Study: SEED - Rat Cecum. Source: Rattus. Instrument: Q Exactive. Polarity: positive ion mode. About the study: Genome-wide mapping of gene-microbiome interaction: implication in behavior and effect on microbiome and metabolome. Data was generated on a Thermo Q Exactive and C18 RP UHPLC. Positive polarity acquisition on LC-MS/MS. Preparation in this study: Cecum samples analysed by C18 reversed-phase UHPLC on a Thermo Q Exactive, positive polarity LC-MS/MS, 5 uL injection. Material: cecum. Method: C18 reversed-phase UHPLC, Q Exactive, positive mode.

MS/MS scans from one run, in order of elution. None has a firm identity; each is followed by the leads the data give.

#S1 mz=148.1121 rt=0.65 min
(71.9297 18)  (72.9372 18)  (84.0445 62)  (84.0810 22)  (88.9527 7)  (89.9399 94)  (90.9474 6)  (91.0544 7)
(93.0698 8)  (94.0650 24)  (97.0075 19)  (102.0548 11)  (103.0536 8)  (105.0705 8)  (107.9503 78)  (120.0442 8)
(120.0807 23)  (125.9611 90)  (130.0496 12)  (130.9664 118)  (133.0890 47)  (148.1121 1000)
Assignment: Composition C10H14N+; not identified further. Another ion of the same compound would help confirm this.

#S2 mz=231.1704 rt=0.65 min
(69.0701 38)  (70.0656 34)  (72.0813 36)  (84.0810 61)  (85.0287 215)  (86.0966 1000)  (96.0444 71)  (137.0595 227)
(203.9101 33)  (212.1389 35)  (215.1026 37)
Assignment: Tentatively H-Ile-Val-OH, CCC(C)C(N)C(=O)NC(C(=O)O)C(C)C or a related isomer (C11H22N2O3, [M+H]+). Class: Carboxylic acids and derivatives.
Structure candidates for C11H22N2O3 [M+H]+, most likely first: H-Ile-Val-OH, CCC(C)C(N)C(=O)NC(C(=O)O)C(C)C 49%; Leucylvaline, CC(C)CC(N)C(=O)NC(C(=O)O)C(C)C 6%; not listed 45%
Peak formulas, by exact mass: 96.0444 C5H6NO+; 86.0966 C5H12N+; 85.0287 C4H5O2+; 84.0810 C5H10N+

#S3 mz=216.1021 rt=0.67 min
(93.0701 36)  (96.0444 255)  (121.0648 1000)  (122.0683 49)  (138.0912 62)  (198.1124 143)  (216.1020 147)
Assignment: Best ion formula, uncertain: C13H14NO2+.
Peak formulas, by exact mass: 216.1020 C13H14NO2+ (precursor); 121.0648 C8H9O+; 96.0444 C5H6NO+

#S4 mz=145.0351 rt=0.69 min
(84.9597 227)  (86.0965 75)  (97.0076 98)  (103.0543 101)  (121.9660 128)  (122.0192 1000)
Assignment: Unassigned.

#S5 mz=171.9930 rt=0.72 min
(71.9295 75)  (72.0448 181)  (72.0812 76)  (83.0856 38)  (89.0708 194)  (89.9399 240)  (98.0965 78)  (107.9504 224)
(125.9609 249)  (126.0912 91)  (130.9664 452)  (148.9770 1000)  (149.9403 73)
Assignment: Reads as inorganic or metal-containing ion.

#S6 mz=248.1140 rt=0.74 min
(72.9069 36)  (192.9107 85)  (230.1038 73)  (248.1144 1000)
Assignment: Best ion formula, uncertain: C11H14N5O2+. This scan alone may not settle the call.

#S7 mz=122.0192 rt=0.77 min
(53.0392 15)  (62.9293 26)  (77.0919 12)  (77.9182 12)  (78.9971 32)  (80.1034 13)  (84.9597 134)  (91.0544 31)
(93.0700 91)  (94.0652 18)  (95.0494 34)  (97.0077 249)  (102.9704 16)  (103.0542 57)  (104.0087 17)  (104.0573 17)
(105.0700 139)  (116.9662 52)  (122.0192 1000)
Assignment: Not annotated.

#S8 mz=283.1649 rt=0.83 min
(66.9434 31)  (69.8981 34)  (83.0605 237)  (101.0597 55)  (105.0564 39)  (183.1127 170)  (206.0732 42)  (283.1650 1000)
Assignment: Best ion formula, uncertain: C14H23N2O4+. This scan alone may not settle the call.
Peak formulas, by exact mass: 283.1650 C14H23N2O4+ (precursor); 183.1127 C9H15N2O2+; 105.0564 C7H7N+•; 101.0597 C5H9O2+; 83.0605 C4H7N2+

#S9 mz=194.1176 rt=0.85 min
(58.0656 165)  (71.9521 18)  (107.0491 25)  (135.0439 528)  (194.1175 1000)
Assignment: [M]+ of C11H16NO2; best candidate, uncertain: (4-carboxyphenyl)methyl-trimethylazanium, C[N+](C)(C)Cc1ccc(C(=O)O)cc1.
Structure candidates for C11H16NO2 [M]+, most likely first: (4-carboxyphenyl)methyl-trimethylazanium, C[N+](C)(C)Cc1ccc(C(=O)O)cc1 58%; (3-carboxyphenyl)methyl-trimethylazanium, C[N+](C)(C)Cc1cccc(C(=O)O)c1 6%; not listed 36%
Peak formulas, by exact mass: 194.1175 C11H16NO2+ (precursor); 135.0439 C8H7O2+; 107.0491 C7H7O+; 58.0656 C3H8N+

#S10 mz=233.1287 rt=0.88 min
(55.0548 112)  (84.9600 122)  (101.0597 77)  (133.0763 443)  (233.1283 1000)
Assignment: Ion C13H17N2O2+, likely [M+H]+ of C13H16N2O2; structure open.
Structure candidates for C13H16N2O2 [M+H]+, most likely first: 5-(2-methylbenzimidazol-1-yl)pentanoic acid, Cc1nc2ccccc2n1CCCCC(=O)O 11%; not listed 89%
Peak formulas, by exact mass: 233.1283 C13H17N2O2+ (precursor); 133.0763 C8H9N2+; 101.0597 C5H9O2+; 55.0548 C4H7+

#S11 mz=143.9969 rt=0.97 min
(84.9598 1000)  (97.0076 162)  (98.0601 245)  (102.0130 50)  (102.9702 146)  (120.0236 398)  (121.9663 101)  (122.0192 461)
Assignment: Reads as inorganic or metal-containing ion. This scan alone may not settle the call.

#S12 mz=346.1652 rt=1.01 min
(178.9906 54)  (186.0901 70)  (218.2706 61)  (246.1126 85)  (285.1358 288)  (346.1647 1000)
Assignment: Best ion formula, uncertain: C19H24NO5+. This scan alone may not settle the call.
Structure candidates for C19H23NO5 [M+H]+, most likely first: COc1cccc(OC)c1OCCNCC1COc2ccccc2O1 21%; COc1ccc(C=C2C(=O)N(CC(C)C)C(C)=C2C(=O)O)cc1OC 4%; not listed 75%
Peak formulas, by exact mass: 346.1647 C19H24NO5+ (precursor); 285.1358 C17H19NO3+•; 246.1126 C14H16NO3+

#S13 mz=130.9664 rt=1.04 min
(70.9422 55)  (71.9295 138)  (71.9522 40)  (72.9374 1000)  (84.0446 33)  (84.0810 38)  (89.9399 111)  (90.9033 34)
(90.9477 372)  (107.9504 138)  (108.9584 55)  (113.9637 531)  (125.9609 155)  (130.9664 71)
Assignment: Reads as inorganic or metal-containing ion.

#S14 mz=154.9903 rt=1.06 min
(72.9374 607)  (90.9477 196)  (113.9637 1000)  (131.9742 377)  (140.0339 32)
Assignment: Reads as inorganic or metal-containing ion.

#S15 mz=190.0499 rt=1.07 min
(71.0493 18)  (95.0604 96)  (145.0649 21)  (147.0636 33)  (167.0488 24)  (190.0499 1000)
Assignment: Composition C10H8NO3+; not identified further. This scan alone may not settle the call.

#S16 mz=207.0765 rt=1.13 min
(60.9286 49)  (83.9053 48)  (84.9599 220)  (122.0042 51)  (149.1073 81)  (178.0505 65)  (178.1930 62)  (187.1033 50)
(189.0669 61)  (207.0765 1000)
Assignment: Best ion formula, uncertain: C10H11N2O3+. This scan alone may not settle the call.

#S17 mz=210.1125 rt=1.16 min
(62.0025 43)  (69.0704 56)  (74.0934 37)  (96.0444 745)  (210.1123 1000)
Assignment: Ion C11H16NO3+, likely [M+H]+ of C11H15NO3; structure open.
Peak formulas, by exact mass: 210.1123 C11H16NO3+ (precursor); 96.0444 C5H6NO+; 69.0704 C5H9+; 62.0025 C4N+

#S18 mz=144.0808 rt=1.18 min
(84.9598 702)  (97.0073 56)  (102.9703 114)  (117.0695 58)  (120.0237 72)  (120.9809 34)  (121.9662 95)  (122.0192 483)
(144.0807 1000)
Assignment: Reads as inorganic or metal-containing ion. This scan alone may not settle the call.

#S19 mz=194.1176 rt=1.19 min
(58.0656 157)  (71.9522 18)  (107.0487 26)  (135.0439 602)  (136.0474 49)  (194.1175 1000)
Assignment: [M]+ of C11H16NO2; best candidate, uncertain: (4-carboxyphenyl)methyl-trimethylazanium, C[N+](C)(C)Cc1ccc(C(=O)O)cc1.
Structure candidates for C11H16NO2 [M]+, most likely first: (4-carboxyphenyl)methyl-trimethylazanium, C[N+](C)(C)Cc1ccc(C(=O)O)cc1 57%; (3-carboxyphenyl)methyl-trimethylazanium, C[N+](C)(C)Cc1cccc(C(=O)O)c1 6%; not listed 37%
Peak formulas, by exact mass: 194.1175 C11H16NO2+ (precursor); 135.0439 C8H7O2+; 107.0487 C7H7O+; 58.0656 C3H8N+

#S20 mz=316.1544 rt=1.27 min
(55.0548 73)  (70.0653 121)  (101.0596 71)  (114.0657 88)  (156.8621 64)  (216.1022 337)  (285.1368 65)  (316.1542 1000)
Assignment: Best ion formula, uncertain: C18H22NO4+.
Peak formulas, by exact mass: 316.1542 C18H22NO4+ (precursor); 285.1368 C17H19NO3+•; 216.1022 C13H14NO2+; 101.0596 C5H9O2+; 70.0653 C4H8N+; 55.0548 C4H7+

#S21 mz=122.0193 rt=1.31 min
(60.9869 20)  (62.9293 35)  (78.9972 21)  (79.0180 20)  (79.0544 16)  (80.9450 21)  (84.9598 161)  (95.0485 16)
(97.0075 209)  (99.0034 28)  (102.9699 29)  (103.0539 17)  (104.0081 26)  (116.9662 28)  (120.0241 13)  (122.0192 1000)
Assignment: Mass differences fit H2O to 104.0081.

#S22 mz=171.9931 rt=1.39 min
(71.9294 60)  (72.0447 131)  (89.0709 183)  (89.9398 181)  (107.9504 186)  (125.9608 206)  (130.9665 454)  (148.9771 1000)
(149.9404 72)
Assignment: Reads as inorganic or metal-containing ion.
